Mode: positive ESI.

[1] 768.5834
strong (>30%): 146.9804 184.0726 563.5376 709.5094 710.5120 768.5825
medium (5-30%): 97.0992 120.9668 131.0865 164.0059 185.0747 264.2704 341.3062 361.2734 443.2476 564.5399 565.5389 585.5120 605.5432 627.5379 628.5395 629.5490 630.5493 707.4924 711.5101 712.5418 726.5110 766.5762
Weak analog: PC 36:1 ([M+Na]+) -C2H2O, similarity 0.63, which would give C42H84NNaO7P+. Neutral losses: C3H9N to 709.5094. Elutes at 11.3 min.

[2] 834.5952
strong (>30%): 146.9812 184.0725 651.5295 775.5216 [C45H76O8P+ loss of C3H9N] 834.5930 [precursor]
medium (5-30%): 138.0553 [C7H8NO2+] 185.0760 204.0856 [C8H14NO5+] 629.5458 [C41H73O4+] 630.5570 652.5287 653.5442 684.6447 776.5236 777.5257 832.5774
weak (<5%): 341.3003 [C21H41O3+] 648.6230 666.6366
Tentatively the lipid PC 40:6 (C48H84NO8P, [M+H]+). A better scan would help confirm this. Confidence 0.65. Elutes at 11.5 min.

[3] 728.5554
strong (>30%): 184.0720 337.2733 [C21H37O3+] 339.2868 [C21H39O3+]
medium (5-30%): 109.0978 121.0991 133.1040 137.1310 [C10H17+] 138.8871 151.0471 155.0084 [C3H8O5P+] 163.1483 [C12H19+] 174.1461 199.1122 [C14H15O+] 199.1402 268.2958 306.2850 307.2990 [C21H39O+] 310.3062 [C20H40NO+] 336.8322 338.3332 340.2877 356.8952 390.2740 392.2874 [C20H43NO4P+] 406.1956 [C18H33NO7P+] 479.3117 [C24H48O7P+] 587.5432 591.5275
Tentative composition C41H79NO7P+. Class: Glycerophospholipids. Confidence 0.86. Elutes at 11.7 min.

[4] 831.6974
strong (>30%): 184.0738
medium (5-30%): 146.9826 [C4H4O4P+] 185.0755 651.5319 [C36H76O7P+ loss of C11H20N2] 652.5378 775.5273
weak (<5%): 124.9986 629.5584 [C38H78O4P+] 776.5241
Tentatively the lipid SM 42:1;O3 (C47H95N2O7P, [M+H]+). A better scan would help confirm this. Confidence 0.69. Elutes at 11.7 min.

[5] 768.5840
strong (>30%): 184.0725
medium (5-30%): 146.9818 164.0090 [C4H7NO4P+] 185.0737 341.3020 [C21H41O3+] 563.5352 [C37H71O3+] 585.5212 [C39H69O3+ loss of C5H14NO4P] 627.5347 [C41H71O4+ loss of C3H12NO3P] 631.5648 [C41H75O4+ loss of C3H8NO3P] 709.5145 [C41H74O7P+ loss of C3H9N] 710.5137 [C40H73NO7P+ loss of C4H10] 768.5814 [precursor]
weak (<5%): 564.5427 629.5474 [C41H73O4+ loss of C3H10NO3P]
Tentatively the lipid PC O-36:4 (C44H82NO7P, [M+H]+). A better scan would help confirm this. Confidence 0.69. Elutes at 11.9 min.

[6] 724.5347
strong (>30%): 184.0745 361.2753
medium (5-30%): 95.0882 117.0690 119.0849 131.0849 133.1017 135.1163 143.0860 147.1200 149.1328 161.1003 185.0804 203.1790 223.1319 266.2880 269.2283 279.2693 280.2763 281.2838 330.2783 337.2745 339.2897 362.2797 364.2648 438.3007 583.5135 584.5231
Candidate ion formulas, none certain: C41H74NO9+ (score 0.26, explains 83%). Low-mass fragments fit 149.1328 C11H17+, 135.1163 C10H15+, 133.1017 C10H13+, 131.0849 C10H11+, 119.0849 C9H11+. Elutes at 12.3 min.

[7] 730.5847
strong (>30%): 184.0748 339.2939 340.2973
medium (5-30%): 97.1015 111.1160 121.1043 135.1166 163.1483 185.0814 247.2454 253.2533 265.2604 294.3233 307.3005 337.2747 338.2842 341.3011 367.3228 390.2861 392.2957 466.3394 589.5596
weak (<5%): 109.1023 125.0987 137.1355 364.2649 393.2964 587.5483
Low-mass fragments fit 163.1483 C12H19+, 135.1166 C10H15+, 111.1160 C8H15+, 97.1015 C7H13+. Elutes at 12.3 min.

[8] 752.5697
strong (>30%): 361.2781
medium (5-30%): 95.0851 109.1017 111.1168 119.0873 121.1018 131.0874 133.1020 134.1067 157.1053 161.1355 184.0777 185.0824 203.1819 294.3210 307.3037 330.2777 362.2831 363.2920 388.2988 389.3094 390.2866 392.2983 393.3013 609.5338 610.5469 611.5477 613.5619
Low-mass fragments fit 121.1018 C9H13+, 111.1168 C8H15+, 109.1017 C8H13+, 95.0851 C7H11+. Elutes at 12.4 min.

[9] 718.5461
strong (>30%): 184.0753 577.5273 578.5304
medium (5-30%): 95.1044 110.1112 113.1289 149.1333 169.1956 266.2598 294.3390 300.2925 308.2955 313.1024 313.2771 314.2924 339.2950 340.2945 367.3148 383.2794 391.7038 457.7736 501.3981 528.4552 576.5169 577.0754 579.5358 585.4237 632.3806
Neutral losses: C2H8NO4P to 577.5273. Low-mass fragments fit 169.1956 C12H25+, 149.1333 C11H17+. Elutes at 12.6 min.

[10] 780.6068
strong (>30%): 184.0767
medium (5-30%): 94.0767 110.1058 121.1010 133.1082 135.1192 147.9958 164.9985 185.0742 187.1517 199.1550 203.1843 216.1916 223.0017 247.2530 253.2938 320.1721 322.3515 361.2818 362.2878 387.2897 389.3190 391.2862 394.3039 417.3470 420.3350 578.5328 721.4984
Low-mass fragments fit 121.1010 C9H13+. Elutes at 12.7 min.

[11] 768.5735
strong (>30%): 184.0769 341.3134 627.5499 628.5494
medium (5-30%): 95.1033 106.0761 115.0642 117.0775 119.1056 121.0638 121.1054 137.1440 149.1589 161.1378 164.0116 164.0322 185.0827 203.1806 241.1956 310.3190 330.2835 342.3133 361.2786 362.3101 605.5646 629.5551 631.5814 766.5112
Neutral losses: C2H8NO4P to 627.5499. Low-mass fragments fit 161.1378 C6H17N4O+, 119.1056 C6H15O2+. Elutes at 12.7 min.

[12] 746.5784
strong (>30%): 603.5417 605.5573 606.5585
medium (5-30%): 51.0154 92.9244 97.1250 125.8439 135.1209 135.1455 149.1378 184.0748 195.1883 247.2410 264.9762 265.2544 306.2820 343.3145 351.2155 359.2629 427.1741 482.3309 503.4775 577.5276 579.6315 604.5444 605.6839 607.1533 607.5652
Neutral losses: C2H8NO4P to 605.5573. Low-mass fragments fit 149.1378 C5H17N4O+. Elutes at 12.8 min.

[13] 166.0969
strong (>30%): 124.0863 [C6H10N3+ loss of C2H2O]
medium (5-30%): 95.0602 [C5H7N2+ loss of C3H5NO] 106.9042 107.0589 [C6H7N2+ loss of C2H5NO] 107.0934 108.0644 109.0399 [C5H5N2O+ loss of C3H7N] 109.0627 109.9884 121.0816 123.0945 125.0686 125.0889 126.0496 139.0560 148.0926 150.1104
weak (<5%): 120.9624 149.0678 150.0718 164.0842 164.1249 166.0942
Likely formula C8H11N3O ([M+H]+, ion C8H12N3O+). Confidence 0.74. Elutes at 16.2 min.
Possible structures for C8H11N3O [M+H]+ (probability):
- 7% CC(=O)Nc1cc(C)cc(N)n1 (in silico)
- 4% CC(=O)Nc1ccc(C)c(N)n1 (in silico)
- 4% CC(=O)Nc1nc(N)ccc1C (in silico)
- 85% something else

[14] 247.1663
strong (>30%): 124.0872 [C6H10N3+ loss of C6H9N3]
medium (5-30%): 107.0609 [C6H7N2+ loss of C6H12N4] 125.0897 148.0867 [C8H10N3+ loss of C4H9N3] 165.1127 [C8H13N4+ loss of C4H6N2]
weak (<5%): 149.0901
Tentative composition C12H19N6+. Confidence 0.74. Elutes at 16.3 min.

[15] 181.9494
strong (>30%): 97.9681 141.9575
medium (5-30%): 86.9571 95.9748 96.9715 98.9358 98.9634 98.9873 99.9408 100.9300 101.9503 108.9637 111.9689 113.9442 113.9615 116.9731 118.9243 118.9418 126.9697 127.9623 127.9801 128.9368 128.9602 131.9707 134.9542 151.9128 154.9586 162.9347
Likely inorganic or metal-containing ion. A better scan would help confirm this. Confidence 0.78. Elutes at 16.7 min.

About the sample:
Source: Homo sapiens
Instrument: maXis
Material: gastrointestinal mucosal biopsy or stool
Method: organic extract, maXis
Project: Human dataset
Keywords: Human, Gastrointestinal tract
